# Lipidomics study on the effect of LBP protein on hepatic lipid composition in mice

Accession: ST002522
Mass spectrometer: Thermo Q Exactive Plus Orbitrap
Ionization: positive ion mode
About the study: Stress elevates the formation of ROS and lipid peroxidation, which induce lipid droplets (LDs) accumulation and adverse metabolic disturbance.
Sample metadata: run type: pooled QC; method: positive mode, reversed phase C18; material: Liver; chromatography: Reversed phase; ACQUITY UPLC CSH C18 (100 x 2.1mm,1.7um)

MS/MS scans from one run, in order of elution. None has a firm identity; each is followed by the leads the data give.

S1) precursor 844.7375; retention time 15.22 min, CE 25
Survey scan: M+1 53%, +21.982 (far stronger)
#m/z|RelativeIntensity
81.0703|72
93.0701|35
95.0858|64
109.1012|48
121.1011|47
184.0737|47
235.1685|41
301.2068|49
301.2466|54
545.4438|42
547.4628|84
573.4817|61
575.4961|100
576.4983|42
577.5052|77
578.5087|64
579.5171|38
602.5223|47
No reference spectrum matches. No formula scored well. Fragments with one fitting formula: 121.1011 C9H13+, 109.1012 C8H13+, 95.0858 C7H11+, 93.0701 C7H9+, 81.0703 C6H9+.

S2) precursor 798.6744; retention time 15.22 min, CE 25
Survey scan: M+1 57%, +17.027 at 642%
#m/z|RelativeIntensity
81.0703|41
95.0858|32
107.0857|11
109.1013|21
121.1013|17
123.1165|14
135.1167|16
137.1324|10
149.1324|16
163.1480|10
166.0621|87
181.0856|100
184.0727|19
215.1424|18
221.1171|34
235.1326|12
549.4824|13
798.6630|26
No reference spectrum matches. No formula scored well. Fragments with one fitting formula: 163.1480 C12H19+, 149.1324 C11H17+, 137.1324 C10H17+, 135.1167 C10H15+, 123.1165 C9H15+, 121.1013 C9H13+, 109.1013 C8H13+, 107.0857 C8H11+, 95.0858 C7H11+, 81.0703 C6H9+.

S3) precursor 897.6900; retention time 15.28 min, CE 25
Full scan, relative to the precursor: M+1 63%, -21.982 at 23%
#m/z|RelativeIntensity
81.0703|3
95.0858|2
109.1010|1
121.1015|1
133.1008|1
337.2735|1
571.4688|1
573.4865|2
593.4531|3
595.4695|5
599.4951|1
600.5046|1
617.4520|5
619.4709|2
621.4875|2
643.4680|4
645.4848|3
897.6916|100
Ion formula probably C57H94NaO6+.
Peak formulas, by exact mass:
81.0703 C6H9+
95.0858 C7H11+
109.1010 C8H13+
121.1015 C9H13+
133.1008 C10H13+
571.4688 C35H64NaO4+
593.4531 C37H62NaO4+
595.4695 C37H64NaO4+
645.4848 C41H66NaO4+
897.6916 C57H94NaO6+ precursor

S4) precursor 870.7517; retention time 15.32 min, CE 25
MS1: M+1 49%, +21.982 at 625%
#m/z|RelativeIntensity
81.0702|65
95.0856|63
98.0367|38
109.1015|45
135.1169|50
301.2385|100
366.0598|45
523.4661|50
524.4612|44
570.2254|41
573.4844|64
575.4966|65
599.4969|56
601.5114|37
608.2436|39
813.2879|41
Ion formula probably C55H100NO6+.

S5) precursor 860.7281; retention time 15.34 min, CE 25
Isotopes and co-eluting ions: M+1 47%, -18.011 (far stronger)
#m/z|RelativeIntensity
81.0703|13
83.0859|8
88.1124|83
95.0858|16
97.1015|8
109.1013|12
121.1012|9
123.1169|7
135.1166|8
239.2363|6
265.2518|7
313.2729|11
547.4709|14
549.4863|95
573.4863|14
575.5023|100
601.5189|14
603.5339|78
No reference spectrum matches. No formula scored well. Fragments with one fitting formula: 135.1166 C10H15+, 123.1169 C9H15+, 121.1012 C9H13+, 109.1013 C8H13+, 97.1015 C7H13+, 95.0858 C7H11+, 88.1124 C5H14N+, 83.0859 C6H11+, 81.0703 C6H9+.

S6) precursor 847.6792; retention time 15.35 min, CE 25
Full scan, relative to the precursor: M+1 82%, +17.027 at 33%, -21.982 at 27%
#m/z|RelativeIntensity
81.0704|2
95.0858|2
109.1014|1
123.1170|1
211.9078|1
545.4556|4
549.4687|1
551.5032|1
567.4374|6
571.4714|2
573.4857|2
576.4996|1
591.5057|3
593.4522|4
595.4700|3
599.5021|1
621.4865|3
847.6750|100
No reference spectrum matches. No formula scored well. Fragments with one fitting formula: 123.1170 C9H15+, 109.1014 C8H13+, 95.0858 C7H11+, 81.0704 C6H9+.

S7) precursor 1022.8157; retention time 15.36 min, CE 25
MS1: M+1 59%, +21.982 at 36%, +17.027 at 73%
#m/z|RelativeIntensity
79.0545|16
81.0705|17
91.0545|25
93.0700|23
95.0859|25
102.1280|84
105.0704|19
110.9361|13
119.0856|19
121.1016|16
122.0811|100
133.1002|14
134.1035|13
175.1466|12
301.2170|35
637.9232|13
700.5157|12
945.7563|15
Ion formula probably C67H108NO6+. This spectrum alone may not be enough to confirm it.
Peak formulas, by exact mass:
79.0545 C6H7+
81.0705 C6H9+
91.0545 C7H7+
93.0700 C7H9+
95.0859 C7H11+
105.0704 C8H9+
119.0856 C9H11+
121.1016 C9H13+
301.2170 C20H29O2+
945.7563 C64H99NO4+•

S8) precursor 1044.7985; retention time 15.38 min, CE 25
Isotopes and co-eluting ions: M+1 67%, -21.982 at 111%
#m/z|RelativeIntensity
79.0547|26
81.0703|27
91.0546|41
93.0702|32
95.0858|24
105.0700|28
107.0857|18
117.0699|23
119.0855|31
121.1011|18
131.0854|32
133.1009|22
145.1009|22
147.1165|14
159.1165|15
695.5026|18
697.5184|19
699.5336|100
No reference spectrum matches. No formula scored well. Fragments with one fitting formula: 159.1165 C12H15+, 147.1165 C11H15+, 145.1009 C11H13+, 133.1009 C10H13+, 131.0854 C10H11+, 121.1011 C9H13+, 119.0855 C9H11+, 117.0699 C9H9+, 107.0857 C8H11+, 105.0700 C8H9+, 95.0858 C7H11+, 93.0702 C7H9+, 91.0546 C7H7+, 81.0703 C6H9+, 79.0547 C6H7+.

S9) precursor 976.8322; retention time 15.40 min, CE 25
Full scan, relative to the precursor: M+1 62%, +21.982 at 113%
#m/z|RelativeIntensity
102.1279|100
Ion formula probably C63H110NO6+.

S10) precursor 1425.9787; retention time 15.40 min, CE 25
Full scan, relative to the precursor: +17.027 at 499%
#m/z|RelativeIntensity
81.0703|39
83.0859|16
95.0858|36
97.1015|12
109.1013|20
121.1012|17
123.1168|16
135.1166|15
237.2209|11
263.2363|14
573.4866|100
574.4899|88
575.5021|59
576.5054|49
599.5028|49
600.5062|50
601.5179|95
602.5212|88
The ion is C79H143O17P2+. Much of the strong signal is not assigned to this ion.

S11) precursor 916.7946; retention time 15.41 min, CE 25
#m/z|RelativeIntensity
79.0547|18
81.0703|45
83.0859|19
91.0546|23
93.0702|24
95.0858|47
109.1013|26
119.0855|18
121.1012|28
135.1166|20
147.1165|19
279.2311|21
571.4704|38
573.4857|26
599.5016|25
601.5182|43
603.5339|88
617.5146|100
Ion formula probably C57H106NO7+. The spectrum may be mixed.
Peak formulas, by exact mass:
79.0547 C6H7+
81.0703 C6H9+
83.0859 C6H11+
91.0546 C7H7+
93.0702 C7H9+
95.0858 C7H11+
109.1013 C8H13+
119.0855 C9H11+
121.1012 C9H13+
135.1166 C10H15+
147.1165 C11H15+
601.5182 C39H69O4+
603.5339 C39H71O4+
617.5146 C39H69O5+

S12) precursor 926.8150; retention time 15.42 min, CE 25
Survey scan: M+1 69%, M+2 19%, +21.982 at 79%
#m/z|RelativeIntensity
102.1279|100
Ion formula probably C59H108NO6+. Class: Glycerolipids.

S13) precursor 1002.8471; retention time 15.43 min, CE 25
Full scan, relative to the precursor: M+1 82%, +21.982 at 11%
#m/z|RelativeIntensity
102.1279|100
Ion formula probably C65H112NO6+. A better scan would help confirm this.

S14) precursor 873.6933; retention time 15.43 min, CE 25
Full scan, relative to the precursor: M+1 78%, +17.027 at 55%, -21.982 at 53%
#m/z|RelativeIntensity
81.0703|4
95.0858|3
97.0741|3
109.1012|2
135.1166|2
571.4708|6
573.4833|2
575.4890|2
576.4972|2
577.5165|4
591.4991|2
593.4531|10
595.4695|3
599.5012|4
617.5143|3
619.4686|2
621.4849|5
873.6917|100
Ion formula probably C55H94NaO6+.
Peak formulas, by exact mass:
81.0703 C6H9+
95.0858 C7H11+
109.1012 C8H13+
135.1166 C10H15+
577.5165 C35H70NaO4+
593.4531 C37H62NaO4+
595.4695 C37H64NaO4+
599.5012 C37H68NaO4+
619.4686 C39H64NaO4+
621.4849 C39H66NaO4+
873.6917 C55H94NaO6+ precursor

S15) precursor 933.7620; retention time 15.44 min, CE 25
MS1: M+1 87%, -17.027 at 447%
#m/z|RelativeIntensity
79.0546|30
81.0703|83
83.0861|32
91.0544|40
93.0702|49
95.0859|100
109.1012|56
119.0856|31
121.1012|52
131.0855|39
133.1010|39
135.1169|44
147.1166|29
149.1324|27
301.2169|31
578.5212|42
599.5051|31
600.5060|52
Ion formula probably C59H101N2O6+. Another ion of the same compound would help confirm this.
Peak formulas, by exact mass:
79.0546 C6H7+
81.0703 C6H9+
83.0861 C6H11+
91.0544 C7H7+
93.0702 C7H9+
95.0859 C7H11+
109.1012 C8H13+
119.0856 C9H11+
121.1012 C9H13+
131.0855 C10H11+
133.1010 C10H13+
135.1169 C10H15+
147.1166 C11H15+
149.1324 C11H17+
301.2169 C20H29O2+
599.5051 C39H67O4+
